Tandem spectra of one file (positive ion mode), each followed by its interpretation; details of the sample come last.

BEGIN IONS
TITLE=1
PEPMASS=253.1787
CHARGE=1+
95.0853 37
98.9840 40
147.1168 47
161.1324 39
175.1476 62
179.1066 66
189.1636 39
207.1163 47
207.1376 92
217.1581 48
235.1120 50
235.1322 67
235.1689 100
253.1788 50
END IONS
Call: C15H25O3+; most likely C15H24O3 as [M+H]+. No structure assigned. This scan alone may not settle the call. (p = 0.79). Observed at 16.8 min.
Peaks:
95.0853 C7H11+
147.1168 C11H15+
161.1324 C12H17+ loss of C3H8O3
175.1476 C13H19+ loss of C2H6O3
179.1066 C11H15O2+ loss of C4H10O
189.1636 C14H21+ loss of CH2O2 + H2O
207.1376 C13H19O2+ loss of C2H6O
217.1581 C15H21O+ loss of 2 H2O
235.1689 C15H23O2+ loss of H2O
253.1788 C15H25O3+ precursor

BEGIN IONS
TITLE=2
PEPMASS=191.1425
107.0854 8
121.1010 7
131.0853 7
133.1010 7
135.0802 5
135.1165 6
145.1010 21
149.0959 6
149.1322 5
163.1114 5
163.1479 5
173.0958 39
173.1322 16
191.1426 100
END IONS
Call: The ion is C13H19O+. (p = 1.00). Observed at 16.8 min.
Peaks:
107.0854 C8H11+ loss of C5H8O
121.1010 C9H13+ loss of C4H6O
131.0853 C10H11+ loss of C3H8O
133.1010 C10H13+ loss of C3H6O
135.0802 C9H11O+ loss of C4H8
135.1165 C10H15+ loss of C3H4O
145.1010 C11H13+ loss of C2H6O
149.0959 C10H13O+ loss of C3H6
149.1322 C11H17+ loss of C2H2O
163.1114 C11H15O+ loss of C2H4
163.1479 C12H19+ loss of CO
173.1322 C13H17+ loss of H2O
191.1426 C13H19O+ precursor

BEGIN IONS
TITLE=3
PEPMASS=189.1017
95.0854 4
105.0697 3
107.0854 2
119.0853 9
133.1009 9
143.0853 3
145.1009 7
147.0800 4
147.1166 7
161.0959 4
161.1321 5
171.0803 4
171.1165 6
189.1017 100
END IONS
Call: Tentative composition C11H13N2O+. (p = 0.79). Observed at 16.8 min.
Peaks:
95.0854 C7H11+ loss of C4H2N2O
105.0697 C8H9+ loss of C3H4N2O
107.0854 C8H11+ loss of C3H2N2O
119.0853 C9H11+ loss of C2H2N2O
133.1009 C10H13+ loss of CN2O
147.0800 C10H11O+ loss of CH2N2
189.1017 C11H13N2O+ precursor
Candidates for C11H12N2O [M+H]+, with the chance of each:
21% Antipyrine, Cc1cc(=O)n(-c2ccccc2)n1C
79% none of these

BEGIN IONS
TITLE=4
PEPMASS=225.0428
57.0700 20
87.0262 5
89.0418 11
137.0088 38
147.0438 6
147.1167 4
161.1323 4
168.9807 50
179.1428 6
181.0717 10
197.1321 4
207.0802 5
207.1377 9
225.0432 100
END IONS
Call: Tentative composition C8H17OS3+. (p = 0.51). Observed at 16.9 min.
Peaks:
57.0700 C4H9+
87.0262 C4H7S+
89.0418 C4H9S+
137.0088 C4H9OS2+ loss of C4H8S
168.9807 C4H9OS3+ loss of C4H8
181.0717 C7H17OS2+ loss of CS
225.0432 C8H17OS3+ precursor
Candidates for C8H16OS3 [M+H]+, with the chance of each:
7% CC1(C)CS(=O)CC(C)(C)SS1 (in silico)
5% Foetisulfide A, CCC(C)SSCC=C[S+](C)[O-]
88% none of these

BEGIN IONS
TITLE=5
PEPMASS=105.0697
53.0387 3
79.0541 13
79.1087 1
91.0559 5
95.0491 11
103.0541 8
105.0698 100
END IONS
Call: The ion is C8H9+. Observed at 16.9 min.

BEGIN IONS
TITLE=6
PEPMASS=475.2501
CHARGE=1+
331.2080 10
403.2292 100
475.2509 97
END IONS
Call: C21H40NaO10+; most likely C21H40O10 as [M+Na]+. No structure assigned. Class: Carboxylic acids and derivatives. (p = 0.84). Observed at 16.9 min.
Peaks:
331.2080 C15H32NaO6+
403.2292 C18H36NaO8+ loss of C3H4O2
475.2509 C21H40NaO10+ precursor

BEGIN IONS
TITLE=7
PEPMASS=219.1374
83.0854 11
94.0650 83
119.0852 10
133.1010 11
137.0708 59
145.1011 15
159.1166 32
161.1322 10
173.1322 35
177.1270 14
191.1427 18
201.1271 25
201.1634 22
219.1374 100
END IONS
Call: The ion is C14H19O2+. (p = 0.98). Observed at 16.9 min.
Peaks:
83.0854 C6H11+
119.0852 C9H11+
133.1010 C10H13+ loss of C4H6O2
145.1011 C11H13+ loss of C3H6O2
159.1166 C12H15+ loss of C2H4O2
161.1322 C12H17+ loss of C2H2O2
173.1322 C13H17+ loss of CH2O2
177.1270 C12H17O+ loss of C2H2O
191.1427 C13H19O+ loss of CO
201.1271 C14H17O+ loss of H2O
219.1374 C14H19O2+ precursor

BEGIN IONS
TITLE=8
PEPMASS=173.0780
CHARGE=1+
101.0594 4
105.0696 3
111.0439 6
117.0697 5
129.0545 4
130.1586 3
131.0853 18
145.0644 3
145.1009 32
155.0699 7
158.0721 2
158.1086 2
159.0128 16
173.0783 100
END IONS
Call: Tentative composition C6H14NaO4+. Another ion of the same compound would help confirm this. Observed at 16.9 min.

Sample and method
Mass spectrometer: Q Exactive HF
Preparation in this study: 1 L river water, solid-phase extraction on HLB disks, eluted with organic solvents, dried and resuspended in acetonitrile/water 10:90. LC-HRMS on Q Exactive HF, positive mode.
Method: LC-HRMS Q Exactive HF, positive mode
Setting: river, Luxembourg monitoring
Material: river surface water
Extract: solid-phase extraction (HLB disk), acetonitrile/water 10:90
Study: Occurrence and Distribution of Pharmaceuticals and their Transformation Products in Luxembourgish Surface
Keywords: non-target screening, MetFrag, open source, cheminformatics, transformation products, HRMS
